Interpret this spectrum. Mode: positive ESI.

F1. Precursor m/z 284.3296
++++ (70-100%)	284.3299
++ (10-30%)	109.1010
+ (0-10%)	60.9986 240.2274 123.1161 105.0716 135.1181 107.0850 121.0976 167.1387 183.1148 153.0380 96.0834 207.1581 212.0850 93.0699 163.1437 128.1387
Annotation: Unassigned. RT 6.9 min.

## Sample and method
Organism listed for the study: Pseudomonas aeruginosa group
MS platform: maXis
Sample metadata: material: sputum (uncultured); health: cystic fibrosis
Data set: WinCF pH Experiments
Tags: cystic fibrosis
Repository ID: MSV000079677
